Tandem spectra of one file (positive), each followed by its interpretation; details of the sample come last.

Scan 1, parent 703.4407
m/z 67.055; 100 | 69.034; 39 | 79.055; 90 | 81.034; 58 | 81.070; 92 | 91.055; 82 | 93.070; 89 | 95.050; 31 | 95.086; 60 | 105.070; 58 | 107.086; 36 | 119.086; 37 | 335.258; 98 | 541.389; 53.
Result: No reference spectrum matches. No confident formula. Losses from the precursor: C6H10O5 to 541.389. By mass alone: 119.086 C9H11+, 107.086 C8H11+, 105.070 C8H9+, 95.086 C7H11+, 95.050 C6H7O+, 93.070 C7H9+, 91.055 C7H7+, 81.070 C6H9+, 81.034 C5H5O+, 79.055 C6H7+. Commonly read as 91.055 (benzyl or tropylium), though other structures fit. Energy setting: 27.5.

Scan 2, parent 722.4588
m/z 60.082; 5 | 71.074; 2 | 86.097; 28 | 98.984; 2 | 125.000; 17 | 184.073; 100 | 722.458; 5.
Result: Likely the lipid PC 28:2;O3 (C36H68NO11P, [M+H]+). Energy setting: 27.5.
Assigned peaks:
- 60.082: C3H10N+
- 86.097: C5H12N+
- 125.000: C2H6O4P+
- 184.073: C5H15NO4P+
- 722.458: precursor

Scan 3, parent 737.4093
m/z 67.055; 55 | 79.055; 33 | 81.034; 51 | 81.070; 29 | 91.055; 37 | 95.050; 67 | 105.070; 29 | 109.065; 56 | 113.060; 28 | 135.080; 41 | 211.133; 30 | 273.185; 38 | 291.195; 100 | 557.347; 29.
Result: Best ion formula, uncertain: C39H61O13+. Energy setting: 27.5.
Assigned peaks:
- 67.055: C5H7+
- 79.055: C6H7+
- 81.034: C5H5O+
- 81.070: C6H9+
- 91.055: C7H7+
- 95.050: C6H7O+
- 105.070: C8H9+
- 109.065: C7H9O+
- 113.060: C6H9O2+
- 135.080: C9H11O+
- 211.133: C12H19O3+
- 273.185: C18H25O2+
- 291.195: C18H27O3+
- 557.347: C33H49O7+

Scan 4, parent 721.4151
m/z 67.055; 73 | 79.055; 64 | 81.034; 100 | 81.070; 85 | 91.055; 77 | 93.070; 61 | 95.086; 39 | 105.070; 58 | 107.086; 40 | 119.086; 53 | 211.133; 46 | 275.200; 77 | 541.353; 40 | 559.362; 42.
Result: Ion C39H61O12+, likely [M+H]+ of C39H60O12; structure open. Energy setting: 27.5.
Assigned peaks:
- 67.055: C5H7+
- 79.055: C6H7+
- 81.034: C5H5O+
- 81.070: C6H9+
- 91.055: C7H7+
- 93.070: C7H9+
- 95.086: C7H11+
- 105.070: C8H9+
- 107.086: C8H11+
- 119.086: C9H11+
- 211.133: C12H19O3+
- 275.200: C18H27O2+
- 541.353: C33H49O6+
- 559.362: C33H51O7+

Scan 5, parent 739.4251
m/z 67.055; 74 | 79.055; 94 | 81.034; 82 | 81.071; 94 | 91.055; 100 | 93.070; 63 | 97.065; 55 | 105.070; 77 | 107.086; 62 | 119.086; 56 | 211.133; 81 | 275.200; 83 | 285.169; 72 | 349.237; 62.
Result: Best ion formula, uncertain: C39H63O13+. Energy setting: 27.5.
Assigned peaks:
- 67.055: C5H7+
- 79.055: C6H7+
- 81.034: C5H5O+
- 81.071: C6H9+
- 91.055: C7H7+
- 93.070: C7H9+
- 97.065: C6H9O+
- 105.070: C8H9+
- 107.086: C8H11+
- 119.086: C9H11+
- 211.133: C12H19O3+
- 275.200: C18H27O2+
- 285.169: C15H25O5+
- 349.237: C21H33O4+

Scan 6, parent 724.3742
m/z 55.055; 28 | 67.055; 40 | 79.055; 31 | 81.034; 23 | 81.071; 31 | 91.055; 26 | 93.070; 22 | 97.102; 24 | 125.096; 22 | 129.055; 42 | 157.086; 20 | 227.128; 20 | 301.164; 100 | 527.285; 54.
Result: Ion C33H58NO16+, likely [M+NH4]+ of C33H54O16; structure open. Energy setting: 27.5.
Assigned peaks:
- 55.055: C4H7+
- 67.055: C5H7+
- 79.055: C6H7+
- 81.034: C5H5O+
- 81.071: C6H9+
- 91.055: C7H7+
- 93.070: C7H9+
- 97.102: C7H13+
- 125.096: C8H13O+
- 129.055: C6H9O3+
- 157.086: C8H13O3+
- 227.128: C12H19O4+
- 301.164: C15H25O6+
- 527.285: C27H43O10+

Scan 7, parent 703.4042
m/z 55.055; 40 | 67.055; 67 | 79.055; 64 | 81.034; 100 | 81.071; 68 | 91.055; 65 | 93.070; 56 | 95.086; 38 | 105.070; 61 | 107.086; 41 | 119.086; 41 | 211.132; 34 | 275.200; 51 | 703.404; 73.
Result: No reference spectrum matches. No confident formula. By mass alone: 119.086 C9H11+, 107.086 C8H11+, 105.070 C8H9+, 95.086 C7H11+, 93.070 C7H9+, 91.055 C7H7+. Commonly read as 91.055 (benzyl or tropylium), though other structures fit. Energy setting: 27.5.

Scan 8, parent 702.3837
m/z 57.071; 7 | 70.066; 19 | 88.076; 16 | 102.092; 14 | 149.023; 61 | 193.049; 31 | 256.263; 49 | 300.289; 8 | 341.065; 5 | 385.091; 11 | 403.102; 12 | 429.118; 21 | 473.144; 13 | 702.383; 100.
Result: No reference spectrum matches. Candidate ion formulas, none certain: C38H56NO11+ (76% of fragment height). The first would be C38H55NO11 as [M+H]+. Under C38H56NO11+: fragments: 473.144 C24H25O10+, 429.118 C22H21O9+, 403.102 C20H19O9+, 385.091 C20H17O8+, 300.289 C18H38NO2+, 256.263 C16H34NO+, 193.049 C10H9O4+, 149.023 C8H5O3+, 102.092 C5H12NO+, 88.076 C4H10NO+, 70.066 C4H8N+, 57.071 C4H9+. Energy setting: 27.5.

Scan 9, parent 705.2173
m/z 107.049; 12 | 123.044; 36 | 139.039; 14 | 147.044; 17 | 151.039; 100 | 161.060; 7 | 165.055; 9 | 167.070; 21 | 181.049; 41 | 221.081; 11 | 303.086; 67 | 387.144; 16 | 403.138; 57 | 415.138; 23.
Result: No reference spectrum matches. Candidate ion formulas, none certain: C37H37O14+ (97% of fragment height). The first would be C37H36O14 as [M+H]+. Under C37H37O14+: fragment formulas: 415.138 C22H23O8+, 403.138 C21H23O8+, 387.144 C21H23O7+, 303.086 C16H15O6+, 221.081 C12H13O4+, 181.049 C9H9O4+, 167.070 C9H11O3+, 165.055 C9H9O3+, 161.060 C10H9O2+, 151.039 C8H7O3+, 147.044 C9H7O2+, 139.039 C7H7O3+, 123.044 C7H7O2+, 107.049 C7H7O+. Energy setting: 27.5.

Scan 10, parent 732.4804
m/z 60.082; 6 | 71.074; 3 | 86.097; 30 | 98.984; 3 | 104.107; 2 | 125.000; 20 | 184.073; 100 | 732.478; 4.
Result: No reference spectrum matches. Candidate ion formulas, none certain: C38H71NO10P+ (85% of fragment height). The first would be C38H70NO10P as [M+H]+. Under C38H71NO10P+: main product ions: 184.073 C5H15NO4P+, 125.000 C2H6O4P+, 86.097 C5H12N+, 60.082 C3H10N+. Energy setting: 27.5.

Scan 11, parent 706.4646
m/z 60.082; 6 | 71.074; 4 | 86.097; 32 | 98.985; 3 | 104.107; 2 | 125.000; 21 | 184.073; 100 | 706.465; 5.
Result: Ion formula C36H69NO10P+; adduct and structure open. Likely class: Glycerophospholipids. Energy setting: 27.5.
Assigned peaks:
- 60.082: C3H10N+
- 86.097: C5H12N+
- 125.000: C2H6O4P+
- 184.073: C5H15NO4P+
- 706.465: precursor

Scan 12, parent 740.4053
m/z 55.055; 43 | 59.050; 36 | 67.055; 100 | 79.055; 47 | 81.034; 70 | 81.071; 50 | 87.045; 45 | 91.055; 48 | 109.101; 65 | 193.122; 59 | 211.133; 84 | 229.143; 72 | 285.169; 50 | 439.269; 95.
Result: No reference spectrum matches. No confident formula. By mass alone: 109.101 C8H13+, 91.055 C7H7+, 87.045 C4H7O2+, 81.071 C6H9+, 81.034 C5H5O+. Commonly read as 91.055 (benzyl or tropylium), though other structures fit. Energy setting: 27.5.

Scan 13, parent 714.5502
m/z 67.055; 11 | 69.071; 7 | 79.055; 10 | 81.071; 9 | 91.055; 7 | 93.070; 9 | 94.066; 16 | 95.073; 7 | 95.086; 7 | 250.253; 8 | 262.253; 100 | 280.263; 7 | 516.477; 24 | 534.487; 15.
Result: A weak lead: HexCer 34:2;O3, C40H75NO9, [M+H]+. Energy setting: 27.5.
Assigned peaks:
- 67.055: C5H7+
- 69.071: C5H9+
- 79.055: C6H7+
- 81.071: C6H9+
- 91.055: C7H7+
- 93.070: C7H9+
- 94.066: C6H8N+
- 95.086: C7H11+
- 250.253: C17H32N+
- 262.253: C18H32N+
- 280.263: C18H34NO+
- 516.477: C34H62NO2+
- 534.487: C34H64NO3+

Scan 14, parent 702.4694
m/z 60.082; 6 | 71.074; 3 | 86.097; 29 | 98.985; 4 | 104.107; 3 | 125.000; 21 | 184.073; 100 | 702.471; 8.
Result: Best ion formula, uncertain: C37H69NO9P+. Energy setting: 27.5.
Assigned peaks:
- 60.082: C3H10N+
- 86.097: C5H12N+
- 125.000: C2H6O4P+
- 184.073: C5H15NO4P+
- 702.471: precursor

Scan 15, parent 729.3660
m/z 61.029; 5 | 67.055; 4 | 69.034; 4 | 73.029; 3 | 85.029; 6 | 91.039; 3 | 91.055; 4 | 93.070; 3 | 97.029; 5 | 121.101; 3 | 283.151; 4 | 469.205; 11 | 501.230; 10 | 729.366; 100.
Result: Best ion formula, uncertain: C34H58NaO15+. Energy setting: 27.5.
Assigned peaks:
- 61.029: C2H5O2+
- 67.055: C5H7+
- 69.034: C4H5O+
- 73.029: C3H5O2+
- 85.029: C4H5O2+
- 91.039: C3H7O3+
- 91.055: C7H7+
- 93.070: C7H9+
- 97.029: C5H5O2+
- 121.101: C9H13+
- 283.151: C13H24NaO5+
- 469.205: C21H34NaO10+
- 501.230: C22H38NaO11+
- 729.366: precursor

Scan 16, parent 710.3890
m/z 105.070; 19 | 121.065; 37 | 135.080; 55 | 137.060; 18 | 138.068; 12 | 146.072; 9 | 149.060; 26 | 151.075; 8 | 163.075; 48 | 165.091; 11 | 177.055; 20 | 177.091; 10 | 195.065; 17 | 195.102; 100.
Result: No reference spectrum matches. Candidate ion formulas, none certain: C40H56NO10+ (100% of fragment height). The first would be C40H55NO10 as [M+H]+. Under C40H56NO10+: assigned ions: 195.102 C11H15O3+, 195.065 C10H11O4+, 177.091 C11H13O2+, 177.055 C10H9O3+, 165.091 C10H13O2+, 163.075 C10H11O2+, 151.075 C9H11O2+, 149.060 C9H9O2+, 137.060 C8H9O2+, 135.080 C9H11O+, 121.065 C8H9O+, 105.070 C8H9+. Energy setting: 27.5.

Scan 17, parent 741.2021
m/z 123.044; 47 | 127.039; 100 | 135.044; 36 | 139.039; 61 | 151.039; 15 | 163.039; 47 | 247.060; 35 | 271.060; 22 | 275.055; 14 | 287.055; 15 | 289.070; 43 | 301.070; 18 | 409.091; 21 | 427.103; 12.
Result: Ion C36H37O17+, likely [M+H]+ of C36H36O17; structure open. Likely class: Flavonoids. Energy setting: 27.5.
Structure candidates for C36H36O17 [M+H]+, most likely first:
- 0.06 7-O-Glucopyranosylcatechin-(4alpha->8)-catechin, OCC1OC(Oc2cc(O)c3c(c2)OC(c2ccc(O)c(O)c2)C(O)C3c2c(O)cc(O)c3c2OC(c2ccc(O)c(O)c2)C(O)C3)C(O)C(O)C1O
- 0.05 OCC1OC(OC2C(c3ccc(O)c(O)c3)Oc3cc(O)cc(O)c3C2c2c(O)cc(O)c3c2OC(c2ccc(O)c(O)c2)C(O)C3)C(O)C(O)C1O
- 0.89 not listed
Assigned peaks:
- 123.044: C7H7O2+
- 127.039: C6H7O3+
- 135.044: C8H7O2+
- 139.039: C7H7O3+
- 151.039: C8H7O3+
- 163.039: C9H7O3+
- 247.060: C13H11O5+
- 271.060: C15H11O5+
- 275.055: C14H11O6+
- 287.055: C15H11O6+
- 289.070: C15H13O6+
- 409.091: C22H17O8+
- 427.103: C22H19O9+

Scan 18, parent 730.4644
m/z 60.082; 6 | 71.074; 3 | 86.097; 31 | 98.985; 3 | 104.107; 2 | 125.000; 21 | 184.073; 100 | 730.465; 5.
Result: Likely the lipid PC 30:4;O2 (C38H69NO10P, [M]+). Energy setting: 27.5.
Assigned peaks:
- 60.082: C3H10N+
- 86.097: C5H12N+
- 125.000: C2H6O4P+
- 184.073: C5H15NO4P+
- 730.465: precursor

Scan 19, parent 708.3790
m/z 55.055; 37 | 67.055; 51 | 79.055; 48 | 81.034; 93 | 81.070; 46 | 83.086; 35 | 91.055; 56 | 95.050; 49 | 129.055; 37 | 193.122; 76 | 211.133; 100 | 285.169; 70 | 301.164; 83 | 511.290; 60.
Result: Ion C33H58NO15+, likely [M+NH4]+ of C33H54O15; structure open. Energy setting: 27.5.
Assigned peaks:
- 55.055: C4H7+
- 67.055: C5H7+
- 79.055: C6H7+
- 81.034: C5H5O+
- 81.070: C6H9+
- 83.086: C6H11+
- 91.055: C7H7+
- 95.050: C6H7O+
- 129.055: C6H9O3+
- 193.122: C12H17O2+
- 211.133: C12H19O3+
- 285.169: C15H25O5+
- 301.164: C15H25O6+
- 511.290: C27H43O9+

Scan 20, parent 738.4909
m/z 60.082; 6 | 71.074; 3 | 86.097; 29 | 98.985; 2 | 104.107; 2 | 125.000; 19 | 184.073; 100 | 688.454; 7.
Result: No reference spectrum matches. Candidate ion formulas, none certain: C37H73NO11P+ (86% of fragment height); C42H69NNaO8+ (86% of fragment height). Under C37H73NO11P+: fragments: 688.454 C36H67NO9P+, 184.073 C5H15NO4P+, 125.000 C2H6O4P+, 86.097 C5H12N+, 60.082 C3H10N+. Energy setting: 27.5.

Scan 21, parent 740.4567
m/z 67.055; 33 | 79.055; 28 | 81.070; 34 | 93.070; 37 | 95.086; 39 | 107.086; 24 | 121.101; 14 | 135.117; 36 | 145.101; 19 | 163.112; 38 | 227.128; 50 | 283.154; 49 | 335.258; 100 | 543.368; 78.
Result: Best ion formula, uncertain: C39H66NO12+. Energy setting: 27.5.
Assigned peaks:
- 67.055: C5H7+
- 79.055: C6H7+
- 81.070: C6H9+
- 93.070: C7H9+
- 95.086: C7H11+
- 107.086: C8H11+
- 121.101: C9H13+
- 135.117: C10H15+
- 145.101: C11H13+
- 163.112: C11H15O+
- 227.128: C12H19O4+
- 283.154: C15H23O5+
- 335.258: C21H35O3+
- 543.368: C33H51O6+

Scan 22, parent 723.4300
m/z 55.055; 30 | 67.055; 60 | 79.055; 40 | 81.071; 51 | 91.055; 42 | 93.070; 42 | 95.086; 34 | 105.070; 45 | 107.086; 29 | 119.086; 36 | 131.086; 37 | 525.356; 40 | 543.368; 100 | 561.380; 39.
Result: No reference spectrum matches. No confident formula. Losses from the precursor: C6H12O6 to 543.368. By mass alone: 131.086 C10H11+, 119.086 C9H11+, 107.086 C8H11+, 105.070 C8H9+, 95.086 C7H11+, 93.070 C7H9+, 91.055 C7H7+, 79.055 C6H7+. Commonly read as 91.055 (benzyl or tropylium), though other structures fit. Energy setting: 27.5.

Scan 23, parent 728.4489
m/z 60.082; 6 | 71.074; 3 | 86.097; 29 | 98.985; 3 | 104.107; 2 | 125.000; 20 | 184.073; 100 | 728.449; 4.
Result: A weak lead: PS 32:4, C38H66NO10P, [M+H]+. Energy setting: 27.5.
Assigned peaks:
- 60.082: C3H10N+
- 86.097: C5H12N+
- 125.000: C2H6O4P+
- 184.073: C5H15NO4P+
- 728.449: precursor

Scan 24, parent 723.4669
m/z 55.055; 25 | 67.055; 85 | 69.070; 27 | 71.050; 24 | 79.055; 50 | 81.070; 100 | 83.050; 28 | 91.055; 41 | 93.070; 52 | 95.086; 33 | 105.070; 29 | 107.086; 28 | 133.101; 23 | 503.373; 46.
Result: Best ion formula, uncertain: C40H67O11+. Energy setting: 27.5.
Assigned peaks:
- 55.055: C4H7+
- 67.055: C5H7+
- 69.070: C5H9+
- 71.050: C4H7O+
- 79.055: C6H7+
- 81.070: C6H9+
- 83.050: C5H7O+
- 91.055: C7H7+
- 93.070: C7H9+
- 95.086: C7H11+
- 105.070: C8H9+
- 107.086: C8H11+
- 133.101: C10H13+
- 503.373: C31H51O5+

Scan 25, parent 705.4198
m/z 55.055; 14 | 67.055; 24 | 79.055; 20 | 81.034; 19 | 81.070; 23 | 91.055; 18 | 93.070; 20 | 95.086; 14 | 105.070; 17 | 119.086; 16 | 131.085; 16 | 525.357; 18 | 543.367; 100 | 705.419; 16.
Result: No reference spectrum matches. Candidate ion formulas, none certain: C39H61O11+ (82% of fragment height). The first would be C39H60O11 as [M+H]+. Under C39H61O11+: fragments: 543.367 C33H51O6+, 525.357 C33H49O5+, 131.085 C10H11+, 119.086 C9H11+, 105.070 C8H9+, 95.086 C7H11+, 93.070 C7H9+, 91.055 C7H7+, 81.070 C6H9+, 81.034 C5H5O+, 79.055 C6H7+, 67.055 C5H7+, 55.055 C4H7+. Losses from the precursor: C6H10O5 to 543.367, C6H12O6 to 525.357. Energy setting: 27.5.

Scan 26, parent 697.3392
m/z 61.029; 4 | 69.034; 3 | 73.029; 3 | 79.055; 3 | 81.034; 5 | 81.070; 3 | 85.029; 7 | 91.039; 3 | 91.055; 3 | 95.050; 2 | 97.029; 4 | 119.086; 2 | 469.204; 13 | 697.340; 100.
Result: A weak lead: MGDG 24:4;O4, C33H54O14, [M+Na]+. Energy setting: 27.5.
Assigned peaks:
- 61.029: C2H5O2+
- 69.034: C4H5O+
- 73.029: C3H5O2+
- 79.055: C6H7+
- 81.034: C5H5O+
- 81.070: C6H9+
- 85.029: C4H5O2+
- 91.039: C3H7O3+
- 91.055: C7H7+
- 95.050: C6H7O+
- 97.029: C5H5O2+
- 119.086: C9H11+
- 469.204: C21H34NaO10+
- 697.340: precursor

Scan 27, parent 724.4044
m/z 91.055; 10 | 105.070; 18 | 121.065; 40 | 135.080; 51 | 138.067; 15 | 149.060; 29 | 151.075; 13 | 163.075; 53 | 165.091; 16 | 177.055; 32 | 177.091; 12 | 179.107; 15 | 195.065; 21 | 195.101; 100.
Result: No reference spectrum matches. Candidate ion formulas, none certain: C41H58NO10+ (97% of fragment height). By mass alone: 165.091 C10H13O2+, 135.080 C9H11O+, 121.065 C8H9O+, 105.070 C8H9+, 91.055 C7H7+. Energy setting: 27.5.

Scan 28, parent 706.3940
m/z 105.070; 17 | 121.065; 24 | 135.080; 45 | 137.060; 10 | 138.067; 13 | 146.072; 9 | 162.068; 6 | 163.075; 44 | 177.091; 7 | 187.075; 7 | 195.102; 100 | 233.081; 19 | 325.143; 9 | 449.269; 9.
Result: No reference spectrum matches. Candidate ion formulas, none certain: C41H56NO9+ (100% of fragment height). The first would be C41H55NO9 as [M+H]+. Under C41H56NO9+: main product ions: 449.269 C29H37O4+, 325.143 C20H21O4+, 233.081 C13H13O4+, 195.102 C11H15O3+, 187.075 C12H11O2+, 177.091 C11H13O2+, 163.075 C10H11O2+, 137.060 C8H9O2+, 135.080 C9H11O+, 121.065 C8H9O+, 105.070 C8H9+. Energy setting: 27.5.

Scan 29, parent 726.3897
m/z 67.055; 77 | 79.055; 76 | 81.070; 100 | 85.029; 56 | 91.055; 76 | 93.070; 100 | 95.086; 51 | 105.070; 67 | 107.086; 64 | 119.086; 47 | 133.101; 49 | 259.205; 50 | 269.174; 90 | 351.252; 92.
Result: Best ion formula, uncertain: C33H60NO16+. Energy setting: 27.5.
Assigned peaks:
- 67.055: C5H7+
- 79.055: C6H7+
- 81.070: C6H9+
- 85.029: C4H5O2+
- 91.055: C7H7+
- 93.070: C7H9+
- 95.086: C7H11+
- 105.070: C8H9+
- 107.086: C8H11+
- 119.086: C9H11+
- 133.101: C10H13+
- 259.205: C18H27O+
- 269.174: C15H25O4+
- 351.252: C21H35O4+

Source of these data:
Source given for the study: Cinnamomum camphora
Instrument: Q Exactive
Data set: Reference metabolome of Cinnamomum camphora, several tissues, redundant spectra removed
